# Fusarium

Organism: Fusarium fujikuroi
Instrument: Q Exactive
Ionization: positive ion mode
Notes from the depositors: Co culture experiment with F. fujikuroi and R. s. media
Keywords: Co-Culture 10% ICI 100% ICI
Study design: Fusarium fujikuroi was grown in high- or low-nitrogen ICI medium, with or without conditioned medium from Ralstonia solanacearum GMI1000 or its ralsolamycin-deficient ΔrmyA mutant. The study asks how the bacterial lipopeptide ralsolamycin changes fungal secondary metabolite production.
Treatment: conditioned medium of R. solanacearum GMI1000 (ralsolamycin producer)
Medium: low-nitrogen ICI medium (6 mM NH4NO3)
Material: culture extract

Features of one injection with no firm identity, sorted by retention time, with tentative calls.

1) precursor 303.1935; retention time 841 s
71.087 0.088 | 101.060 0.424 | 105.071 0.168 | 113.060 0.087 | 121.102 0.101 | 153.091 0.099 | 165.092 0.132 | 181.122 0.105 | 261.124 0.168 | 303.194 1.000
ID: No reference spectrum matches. No formula scored well. Low-mass fragments fit 121.102 C9H13+, 105.071 C8H9+, 101.060 C5H9O2+, 71.087 C5H11+.

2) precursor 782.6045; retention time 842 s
57.035 0.340 (C3H5O+) | 57.071 0.712 (C4H9+) | 71.087 1.000 (C5H11+) | 81.071 0.074 (C6H9+) | 85.102 0.734 (C6H13+) | 95.087 0.068 (C7H11+) | 99.118 0.093 (C7H15+) | 358.310 0.086 (C24H40NO+) | 389.306 0.076 (C25H41O3+) | 641.586 0.082 (C43H77O3+)
ID: Tentative composition C45H85NO7P+. Class: Glycerophospholipids.

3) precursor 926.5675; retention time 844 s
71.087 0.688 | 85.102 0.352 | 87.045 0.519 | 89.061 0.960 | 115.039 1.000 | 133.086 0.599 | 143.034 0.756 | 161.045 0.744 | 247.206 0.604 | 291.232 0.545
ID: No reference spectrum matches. No formula scored well. Low-mass fragments fit 133.086 C6H13O3+, 115.039 C5H7O3+, 89.061 C4H9O2+, 87.045 C4H7O2+, 85.102 C6H13+, 71.087 C5H11+.

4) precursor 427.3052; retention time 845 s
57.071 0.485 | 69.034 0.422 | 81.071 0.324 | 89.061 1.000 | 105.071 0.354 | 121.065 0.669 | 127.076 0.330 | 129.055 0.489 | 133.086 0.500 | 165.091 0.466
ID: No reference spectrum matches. No formula scored well. Low-mass fragments fit 133.086 C6H13O3+, 129.055 C6H9O3+, 127.076 C7H11O2+, 105.071 C8H9+, 89.061 C4H9O2+, 81.071 C6H9+, 69.034 C4H5O+.

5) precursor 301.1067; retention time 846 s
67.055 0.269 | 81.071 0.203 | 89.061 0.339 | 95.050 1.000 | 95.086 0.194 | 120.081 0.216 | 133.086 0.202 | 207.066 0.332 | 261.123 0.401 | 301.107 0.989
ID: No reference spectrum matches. No formula scored well. Low-mass fragments fit 120.081 C8H10N+, 95.086 C7H11+, 95.050 C6H7O+, 89.061 C4H9O2+, 81.071 C6H9+, 67.055 C5H7+.

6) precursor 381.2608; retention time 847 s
57.071 0.162 (C4H9+) | 87.045 0.220 (C4H7O2+) | 89.061 0.218 | 100.113 0.183 | 105.071 0.188 (C8H9+) | 121.065 0.175 | 321.240 0.165 (C18H34NaO3+) | 336.894 0.140 | 351.051 0.394 | 381.261 1.000 (C20H38NaO5+ precursor)
ID: Ion C20H38NaO5+, likely [M+Na]+ of C20H38O5; structure open.

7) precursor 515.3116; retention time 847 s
89.061 0.101 | 105.071 0.119 (C8H9+) | 243.186 0.318 (C16H23N2+) | 244.189 0.065 | 409.285 0.460 (C26H37N2O2+) | 410.288 0.134 | 411.299 0.063 | 427.296 1.000 (C26H39N2O3+) | 428.300 0.373 | 515.312 0.728 (C29H43N2O6+ precursor)
ID: Tentatively Cc1nc2cc(C3CC4OC4(C)CCCC(C)C(O)C(C)C(=O)C(C)(C)C(O)CC(=O)O3)ccc2n1C or a related isomer (C29H42N2O6, [M+H]+).
Candidates for C29H42N2O6 [M+H]+, with the chance of each: 26% Cc1nc2cc(C3CC4OC4(C)CCCC(C)C(O)C(C)C(=O)C(C)(C)C(O)CC(=O)O3)ccc2n1C; 74% none of these

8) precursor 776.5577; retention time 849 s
67.055 0.491 (C5H7+) | 79.055 0.341 (C6H7+) | 81.071 0.541 (C6H9+) | 89.061 1.000 | 91.055 0.308 (C7H7+) | 93.071 0.502 (C7H9+) | 95.086 0.466 (C7H11+) | 133.086 0.527 | 184.074 0.709 (C5H15NO4P+) | 385.273 0.632
ID: The ion is C45H79NO7P+. Class: Glycerophospholipids. A better scan would help confirm this.

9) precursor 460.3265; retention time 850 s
69.035 0.418 (C4H5O+) | 71.087 0.366 (C5H11+) | 81.071 0.489 (C6H9+) | 89.061 0.614 | 95.086 0.544 (C7H11+) | 105.071 1.000 (C8H9+) | 109.029 0.385 (C6H5O2+) | 109.102 0.380 (C8H13+) | 127.040 0.362 (C6H7O3+) | 263.237 0.431 (C18H31O+)
ID: A weak lead: FA 18:2 ester of glucose, C24H42O7, [M+NH4]+.

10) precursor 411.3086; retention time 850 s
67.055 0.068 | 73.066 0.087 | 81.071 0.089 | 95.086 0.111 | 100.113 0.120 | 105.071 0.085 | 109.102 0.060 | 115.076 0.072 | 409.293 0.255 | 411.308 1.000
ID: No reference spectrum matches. No formula scored well. Low-mass fragments fit 115.076 C6H11O2+, 109.102 C8H13+, 105.071 C8H9+, 100.113 C6H14N+, 95.086 C7H11+, 81.071 C6H9+, 73.066 C4H9O+, 67.055 C5H7+.

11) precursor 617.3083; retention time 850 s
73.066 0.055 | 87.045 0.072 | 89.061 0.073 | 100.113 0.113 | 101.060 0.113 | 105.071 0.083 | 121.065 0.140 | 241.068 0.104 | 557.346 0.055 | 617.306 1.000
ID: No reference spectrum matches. No formula scored well. Low-mass fragments fit 105.071 C8H9+, 101.060 C5H9O2+, 100.113 C6H14N+, 89.061 C4H9O2+, 87.045 C4H7O2+, 73.066 C4H9O+.

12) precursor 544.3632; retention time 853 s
86.061 0.049 | 171.063 0.118 | 245.154 0.054 (C16H21O2+) | 337.253 0.062 (C24H33O+) | 355.263 1.000 (C24H35O2+) | 356.266 0.284 | 373.273 0.048 | 397.272 0.121
ID: Ion C32H50NO6+, likely [M+NH4]+ of C32H46O6; structure open. Class: Steroids and steroid derivatives.

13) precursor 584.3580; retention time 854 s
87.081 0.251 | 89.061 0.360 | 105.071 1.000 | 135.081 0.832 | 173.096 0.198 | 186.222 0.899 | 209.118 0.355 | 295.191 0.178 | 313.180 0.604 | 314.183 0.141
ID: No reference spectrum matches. No formula scored well. Low-mass fragments fit 105.071 C8H9+, 89.061 C4H9O2+, 87.081 C5H11O+.

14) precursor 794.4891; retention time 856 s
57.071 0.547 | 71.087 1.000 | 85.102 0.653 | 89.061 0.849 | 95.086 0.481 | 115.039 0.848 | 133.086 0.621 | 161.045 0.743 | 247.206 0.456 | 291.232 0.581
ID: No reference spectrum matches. No formula scored well. Low-mass fragments fit 133.086 C6H13O3+, 115.039 C5H7O3+, 95.086 C7H11+, 89.061 C4H9O2+, 85.102 C6H13+, 71.087 C5H11+.

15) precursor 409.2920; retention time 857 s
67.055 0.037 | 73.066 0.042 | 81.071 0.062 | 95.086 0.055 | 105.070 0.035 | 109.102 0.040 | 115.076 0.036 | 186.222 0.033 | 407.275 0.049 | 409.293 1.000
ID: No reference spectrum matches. No formula scored well. Low-mass fragments fit 109.102 C8H13+, 105.070 C8H9+, 95.086 C7H11+, 81.071 C6H9+, 73.066 C4H9O+, 67.055 C5H7+.

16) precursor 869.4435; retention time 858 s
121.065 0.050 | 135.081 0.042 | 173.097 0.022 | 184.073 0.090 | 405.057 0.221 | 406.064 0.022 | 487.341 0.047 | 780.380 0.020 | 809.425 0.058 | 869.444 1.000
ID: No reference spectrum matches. No formula scored well. Mass differences fit C2H4O2 to 809.425.

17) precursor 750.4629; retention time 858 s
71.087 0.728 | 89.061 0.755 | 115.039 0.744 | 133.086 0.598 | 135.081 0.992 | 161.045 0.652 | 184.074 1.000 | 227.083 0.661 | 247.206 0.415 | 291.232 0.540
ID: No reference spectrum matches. No formula scored well. Low-mass fragments fit 133.086 C6H13O3+, 115.039 C5H7O3+, 89.061 C4H9O2+, 71.087 C5H11+.

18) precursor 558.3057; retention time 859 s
59.050 0.414 (C3H7O+) | 87.045 0.233 (C4H7O2+) | 101.060 0.329 (C5H9O2+) | 196.097 0.514 (C10H14NO3+) | 211.112 0.490 (C15H15O+) | 213.128 0.215 (C15H17O+) | 239.107 0.474 (C16H15O2+) | 268.133 1.000 (C17H18NO2+) | 296.128 0.218 (C18H18NO3+) | 318.150 0.251
ID: Tentative composition C31H44NO8+.

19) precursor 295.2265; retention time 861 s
67.055 0.267 (C5H7+) | 69.071 0.269 (C5H9+) | 81.071 0.317 (C6H9+) | 93.071 0.372 (C7H9+) | 95.050 0.293 (C6H7O+) | 107.086 0.361 (C8H11+) | 133.102 0.249 (C10H13+) | 151.112 1.000 (C10H15O+) | 161.133 0.300 (C12H17+) | 277.216 0.856 (C18H29O2+)
ID: A weak lead: FA 18:3;O, C18H30O3, [M+H]+.

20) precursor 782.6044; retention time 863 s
57.035 0.308 (C3H5O+) | 57.071 0.706 (C4H9+) | 71.087 1.000 (C5H11+) | 85.102 0.753 (C6H13+) | 105.070 0.105 (C8H9+) | 135.081 0.213 | 209.118 0.154 (C12H17O3+) | 317.209 0.579 | 487.340 0.339 | 488.344 0.158
ID: Tentative composition C45H85NO7P+.

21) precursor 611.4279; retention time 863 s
89.061 0.076 | 105.071 0.205 (C8H9+) | 117.055 0.063 (C5H9O3+) | 135.081 0.095 | 173.096 0.062 (C12H13O+) | 209.118 0.074 (C12H17O3+) | 313.180 0.057 (C20H25O3+) | 317.209 1.000 (C18H30NaO3+) | 318.213 0.191 | 357.279 0.074
ID: A weak lead: FA 18:3;O, C18H30O3, [2M+Na]+. Another ion of the same compound would help confirm this.

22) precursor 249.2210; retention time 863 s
69.071 0.273 (C5H9+) | 81.071 0.315 (C6H9+) | 95.050 0.295 (C6H7O+) | 105.034 0.781 | 105.070 0.333 (C8H9+) | 121.029 0.601 | 139.039 0.324 | 151.112 0.654 (C10H15O+) | 193.123 0.556 | 249.221 1.000 (C17H29O+ precursor)
ID: The ion is C17H29O+.

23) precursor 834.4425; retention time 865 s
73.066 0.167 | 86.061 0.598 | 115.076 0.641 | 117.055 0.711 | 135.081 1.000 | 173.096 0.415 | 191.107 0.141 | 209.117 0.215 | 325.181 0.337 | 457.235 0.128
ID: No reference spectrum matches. No formula scored well. Low-mass fragments fit 117.055 C5H9O3+, 115.076 C6H11O2+, 86.061 C4H8NO+, 73.066 C4H9O+.

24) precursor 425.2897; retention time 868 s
69.071 0.668 (C5H9+) | 81.034 0.525 (C5H5O+) | 81.071 0.960 (C6H9+) | 95.086 0.873 (C7H11+) | 105.071 1.000 (C8H9+) | 107.086 0.506 (C8H11+) | 109.102 0.556 (C8H13+) | 119.086 0.626 (C9H11+) | 301.124 0.766 | 423.311 0.772
ID: Ion C24H41O6+, likely [M+H]+ of C24H40O6; structure open.

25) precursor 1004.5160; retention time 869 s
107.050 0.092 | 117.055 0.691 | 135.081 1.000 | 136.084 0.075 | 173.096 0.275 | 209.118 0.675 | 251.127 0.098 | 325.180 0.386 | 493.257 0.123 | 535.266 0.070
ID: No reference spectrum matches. No formula scored well. Low-mass fragments fit 117.055 C5H9O3+, 107.050 C7H7O+.

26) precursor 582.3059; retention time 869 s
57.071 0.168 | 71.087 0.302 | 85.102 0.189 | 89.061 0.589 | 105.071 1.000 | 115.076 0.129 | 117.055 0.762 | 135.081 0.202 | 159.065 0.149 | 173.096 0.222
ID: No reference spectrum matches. Tentative formulas, best first: C33H44NO8+ (score 0.60, explains 85%). If C33H44NO8+: peaks explained: 173.096 C12H13O+, 159.065 C7H11O4+, 117.055 C5H9O3+, 115.076 C6H11O2+, 105.071 C8H9+, 85.102 C6H13+, 71.087 C5H11+, 57.071 C4H9+.

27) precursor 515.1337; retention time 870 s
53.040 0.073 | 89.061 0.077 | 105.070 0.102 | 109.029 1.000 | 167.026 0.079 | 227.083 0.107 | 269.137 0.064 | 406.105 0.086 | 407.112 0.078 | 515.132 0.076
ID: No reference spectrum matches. Tentative formulas, best first: C21H27N2O11S+ (score 0.12, explains 88%). Low-mass fragments fit 109.029 C6H5O2+, 105.070 C8H9+, 89.061 C4H9O2+, 53.040 C4H5+.

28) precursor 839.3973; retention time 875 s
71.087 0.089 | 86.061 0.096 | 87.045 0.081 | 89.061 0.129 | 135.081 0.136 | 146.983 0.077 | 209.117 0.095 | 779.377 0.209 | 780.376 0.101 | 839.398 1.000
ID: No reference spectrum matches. No formula scored well. Mass differences fit C2H4O2 to 779.377. Low-mass fragments fit 89.061 C4H9O2+, 87.045 C4H7O2+, 86.061 C4H8NO+.

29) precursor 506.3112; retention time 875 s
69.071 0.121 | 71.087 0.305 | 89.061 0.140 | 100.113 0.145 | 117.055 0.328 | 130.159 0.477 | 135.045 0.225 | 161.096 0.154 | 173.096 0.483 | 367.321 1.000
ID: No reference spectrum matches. Tentative formulas, best first: C28H44NO7+ (score 0.76, explains 96%). If C28H44NO7+: main product ions: 173.096 C12H13O+, 161.096 C11H13O+, 135.045 C8H7O2+, 130.159 C8H20N+, 117.055 C5H9O3+, 100.113 C6H14N+, 71.087 C5H11+, 69.071 C5H9+.

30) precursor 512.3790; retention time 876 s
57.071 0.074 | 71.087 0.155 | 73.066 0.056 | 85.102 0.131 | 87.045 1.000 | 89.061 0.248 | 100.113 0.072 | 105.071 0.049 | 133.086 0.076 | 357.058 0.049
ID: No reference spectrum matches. Tentative formulas, best first: C25H54NO9+ (score 0.51, explains 81%). If C25H54NO9+: fragment formulas: 133.086 C6H13O3+, 105.071 C8H9+, 89.061 C4H9O2+, 87.045 C4H7O2+, 85.102 C6H13+, 73.066 C4H9O+, 71.087 C5H11+, 57.071 C4H9+.
